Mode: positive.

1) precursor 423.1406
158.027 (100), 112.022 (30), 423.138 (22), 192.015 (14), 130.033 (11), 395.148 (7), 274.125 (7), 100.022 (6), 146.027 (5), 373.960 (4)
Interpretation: Formula candidates: C20H27N2O4S2+ (86% of fragment height). If right, neutral C20H26N2O4S2, [M+H]+. Under C20H27N2O4S2+: peaks explained: 395.148 C19H27N2O3S2+, 192.015 C6H10NO2S2+, 158.027 C6H8NO2S+, 146.027 C5H8NO2S+, 130.033 C5H8NOS+, 112.022 C5H6NS+, 100.022 C4H6NS+. Elutes at 11.7 min.

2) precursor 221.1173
91.058 (100), 179.107 (96, C11H15O2+), 165.055 (89, C9H9O3+), 73.047 (66), 221.119 (59, C13H17O3+ precursor), 161.096 (52, C11H13O+), 57.071 (27, C4H9+), 137.060 (19, C8H9O2+), 175.112 (17, C12H15O+), 203.106 (12, C13H15O2+), 193.122 (12, C12H17O2+), 71.050 (12, C4H7O+), 175.149 (11), 121.065 (10, C8H9O+), 119.086 (10, C9H11+), 90.977 (9), 95.086 (9, C7H11+), 161.132 (8), 109.101 (7, C8H13+), 133.102 (7, C10H13+), 67.054 (6, C5H7+), 81.070 (6, C6H9+), 185.895 (5)
Interpretation: C13H17O3+; most likely C13H16O3 as [M+H]+. No structure assigned. Estimated probability 0.81. Elutes at 11.7 min.

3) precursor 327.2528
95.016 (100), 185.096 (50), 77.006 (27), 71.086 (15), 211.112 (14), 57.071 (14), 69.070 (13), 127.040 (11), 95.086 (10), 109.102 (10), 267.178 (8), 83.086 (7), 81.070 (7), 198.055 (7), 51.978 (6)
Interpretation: Best ion formula, uncertain: C19H35O4+. A better scan would help confirm this. Some main peaks are unassigned, so the spectrum may be mixed. Elutes at 12.1 min.

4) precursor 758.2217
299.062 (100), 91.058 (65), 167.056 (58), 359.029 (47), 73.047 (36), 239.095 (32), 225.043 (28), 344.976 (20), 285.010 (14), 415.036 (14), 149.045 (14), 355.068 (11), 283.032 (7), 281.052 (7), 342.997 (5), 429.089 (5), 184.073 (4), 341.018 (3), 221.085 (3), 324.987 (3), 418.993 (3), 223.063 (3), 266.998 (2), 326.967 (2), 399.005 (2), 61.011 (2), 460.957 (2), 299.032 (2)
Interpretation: Reads as siloxane background ion. Estimated probability 0.95. Elutes at 12.3 min.

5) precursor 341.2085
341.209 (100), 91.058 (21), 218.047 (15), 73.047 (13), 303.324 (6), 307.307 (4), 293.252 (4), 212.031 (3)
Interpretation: Composition C20H30NaO3+; not identified further. This ion alone may not settle the call. Elutes at 11.9 min.

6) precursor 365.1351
116.017 (100, C4H6NOS+), 162.004 (43, C5H8NOS2+), 365.134 (16, C18H25N2O2S2+ precursor), 128.017 (10, C5H6NOS+), 88.022 (9, C3H6NS+), 204.138 (9, C13H18NO+), 218.064 (5, C12H12NOS+), 274.127 (4, C16H20NOS+), 100.022 (3), 119.994 (2), 224.229 (2), 116.983 (2), 144.978 (2), 74.006 (2), 110.922 (2), 61.011 (1), 91.058 (1), 134.010 (1)
Interpretation: C18H25N2O2S2+; most likely C18H24N2O2S2 as [M+H]+. No structure assigned. Estimated probability 0.79. Elutes at 11.8 min.
Candidates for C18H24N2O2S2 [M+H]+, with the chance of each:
- CCC(C)Sc1ccc(NC(=O)CCn2c(C)csc2=O)c(C)c1 (13%)
- not listed (87%)

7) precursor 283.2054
268.977 (100), 95.086 (39, C7H11+), 107.086 (37, C8H11+), 265.194 (33), 81.070 (27, C6H9+), 121.101 (22, C9H13+), 69.070 (19, C5H9+), 266.999 (15), 57.070 (15, C4H9+), 71.086 (11, C5H11+), 109.101 (11, C8H13+), 93.070 (11, C7H9+), 83.086 (11, C6H11+), 135.118 (10, C10H15+), 185.132 (10, C14H17+), 159.116 (9, C12H15+), 89.954 (8), 97.065 (8, C6H9O+)
Interpretation: Best ion formula, uncertain: C20H27O+. Estimated probability 0.90. Elutes at 11.9 min.
Candidates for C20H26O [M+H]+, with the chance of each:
- C=C1CC2C3CC=C4C=C(C)CCC4C3CCC2(C)C1=O (7%)
- CC1C=CC2(C)C(=CC=C3C2CCC2(C)C(=O)CCC32)C1 (4%)
- not listed (89%)

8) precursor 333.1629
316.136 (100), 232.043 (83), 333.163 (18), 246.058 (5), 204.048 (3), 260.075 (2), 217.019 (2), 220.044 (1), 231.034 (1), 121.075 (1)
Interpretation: Composition C18H25N2O2S+; not identified further. Elutes at 11.9 min.

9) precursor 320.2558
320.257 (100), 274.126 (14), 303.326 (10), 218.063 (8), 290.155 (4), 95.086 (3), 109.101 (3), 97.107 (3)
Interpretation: Composition C18H35NNaO2+; not identified further. This ion alone may not settle the call. Elutes at 11.8 min.

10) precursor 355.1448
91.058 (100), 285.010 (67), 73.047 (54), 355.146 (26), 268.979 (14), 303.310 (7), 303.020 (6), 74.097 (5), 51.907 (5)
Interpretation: Reads as siloxane background ion. Estimated probability 0.95. Elutes at 12.0 min.

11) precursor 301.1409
191.143 (100, C13H19O+), 301.140 (48, C16H22NaO4+ precursor), 218.279 (17), 109.101 (15, C8H13+), 173.133 (14, C13H17+), 81.070 (13, C6H9+), 119.085 (12, C9H11+), 95.086 (12, C7H11+), 121.101 (10, C9H13+), 161.133 (9, C12H17+), 135.079 (9), 159.117 (8, C12H15+), 133.101 (7, C10H13+), 69.070 (7, C5H9+), 165.092 (6, C10H13O2+), 123.080 (6, C8H11O+), 145.101 (6, C11H13+), 57.070 (6, C4H9+), 273.225 (5), 215.235 (5), 185.133 (5, C14H17+), 93.071 (5, C7H9+), 255.208 (4), 257.165 (4)
Interpretation: Best ion formula, uncertain: C16H22NaO4+. Estimated probability 0.69. Elutes at 12.0 min.

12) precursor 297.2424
283.031 (100), 69.071 (88, C5H9+), 95.086 (67, C7H11+), 57.071 (66, C4H9+), 81.071 (62, C6H9+), 57.034 (58, C3H5O+), 71.086 (52, C5H11+), 67.055 (48, C5H7+), 109.101 (45, C8H13+), 267.000 (40), 107.086 (40, C8H11+), 55.055 (39, C4H7+), 83.086 (38, C6H11+), 97.102 (36, C7H13+), 93.070 (34, C7H9+), 121.102 (30, C9H13+), 123.081 (29, C8H11O+), 135.118 (28, C10H15+), 85.102 (27, C6H13+), 91.058 (25), 171.102 (24, C9H15O3+), 79.055 (23, C6H7+), 123.117 (22, C9H15+), 195.139 (18, C12H19O2+), 97.066 (17, C6H9O+), 155.106 (17, C9H15O2+), 297.239 (16), 213.148 (16)
Interpretation: Composition C18H33O3+; not identified further. Estimated probability 1.00. Elutes at 12.1 min.

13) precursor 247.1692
247.169 (100, C16H23O2+ precursor), 124.087 (16), 219.243 (14), 219.218 (13), 135.117 (13, C10H15+), 177.090 (10), 135.080 (9, C9H11O+), 83.086 (9, C6H11+), 57.071 (9, C4H9+), 145.102 (9, C11H13+), 161.133 (8, C12H17+), 119.086 (8, C9H11+), 163.112 (8, C11H15O+), 205.159 (8, C14H21O+), 159.081 (8, C11H11O+), 131.085 (7, C10H11+), 69.071 (7, C5H9+), 121.101 (7, C9H13+), 211.825 (6), 173.095 (6), 54.912 (6), 79.958 (5)
Interpretation: Best ion formula, uncertain: C16H23O2+. Estimated probability 0.70. Elutes at 11.6 min.

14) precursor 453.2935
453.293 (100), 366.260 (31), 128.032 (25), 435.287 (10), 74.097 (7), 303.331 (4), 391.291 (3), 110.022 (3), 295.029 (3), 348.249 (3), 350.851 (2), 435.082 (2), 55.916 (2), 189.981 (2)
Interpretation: Composition C22H42N2NaO6+; not identified further. This ion alone may not settle the call. Elutes at 11.6 min.

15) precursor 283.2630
268.977 (100), 283.263 (74, C18H35O2+ precursor), 69.071 (65, C5H9+), 81.070 (62, C6H9+), 83.086 (61, C6H11+), 95.086 (53, C7H11+), 109.101 (44, C8H13+), 97.102 (33, C7H13+), 57.071 (25, C4H9+), 55.055 (21, C4H7+), 71.050 (21, C4H7O+), 121.101 (20, C9H13+), 107.086 (18, C8H11+), 135.117 (18, C10H15+), 67.055 (15, C5H7+), 123.117 (15, C9H15+), 266.997 (13), 93.070 (13, C7H9+), 149.132 (13, C11H17+), 224.243 (12), 111.117 (12, C8H15+), 71.086 (11, C5H11+), 85.066 (9, C5H9O+), 96.089 (9), 85.102 (8, C6H13+), 89.060 (7)
Interpretation: Composition C18H35O2+; not identified further. Class: Fatty Acyls. Estimated probability 1.00. Elutes at 12.3 min.

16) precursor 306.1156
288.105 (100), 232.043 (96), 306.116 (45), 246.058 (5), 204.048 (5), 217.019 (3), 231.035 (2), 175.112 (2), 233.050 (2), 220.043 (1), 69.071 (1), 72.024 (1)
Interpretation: C16H20NO3S+; most likely C16H19NO3S as [M+H]+. No structure assigned. Elutes at 11.9 min.

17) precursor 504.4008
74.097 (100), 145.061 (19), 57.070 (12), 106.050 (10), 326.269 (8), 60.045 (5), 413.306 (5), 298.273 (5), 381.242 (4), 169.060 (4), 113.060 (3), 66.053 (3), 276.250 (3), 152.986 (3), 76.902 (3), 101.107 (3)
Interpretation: Formula candidates: C26H54N3O6+ (51% of fragment height). By mass alone: 145.061 C5H9N2O3+, 106.050 C3H8NO3+, 74.097 C4H12N+, 57.070 C4H9+. Elutes at 11.6 min.

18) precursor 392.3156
74.097 (100, C4H12N+), 187.983 (53), 188.986 (32), 218.766 (11), 57.070 (10, C4H9+), 303.324 (4), 195.903 (3), 371.717 (3), 89.115 (2)
Interpretation: Best ion formula, uncertain: C24H42NO3+. Estimated probability 0.87. Elutes at 11.9 min.

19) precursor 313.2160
267.210 (100), 211.148 (83, C16H19+), 147.117 (76, C11H15+), 57.071 (72, C4H9+), 225.164 (69, C17H21+), 169.101 (61, C13H13+), 71.086 (48, C5H11+), 95.086 (45, C7H11+), 69.070 (32, C5H9+), 85.102 (32, C6H13+), 173.132 (26, C13H17+), 57.034 (26, C3H5O+), 81.071 (25, C6H9+), 115.076 (24, C6H11O2+), 171.117 (22, C13H15+), 157.102 (21, C12H13+), 313.216 (21, C21H29O2+ precursor), 185.133 (18, C14H17+), 183.117 (17, C14H15+), 83.086 (16, C6H11+), 131.086 (16, C10H11+), 220.015 (15), 109.102 (15, C8H13+), 197.133 (14, C15H17+), 187.149 (13, C14H19+), 97.102 (12, C7H13+), 145.101 (12, C11H13+), 195.117 (11, C15H15+)
Interpretation: Composition C21H29O2+; not identified further. Class: Prenol lipids. Estimated probability 1.00. Elutes at 12.2 min.

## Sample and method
Organism: Stanieria cyanosphaera SAG 33.87
Instrument: Q Exactive HF
Sample metadata: extract: solid-phase extraction of supernatant; method: C18 reverse phase, positive ESI, Q Exactive HF; material: culture supernatant (SPE)
Dataset: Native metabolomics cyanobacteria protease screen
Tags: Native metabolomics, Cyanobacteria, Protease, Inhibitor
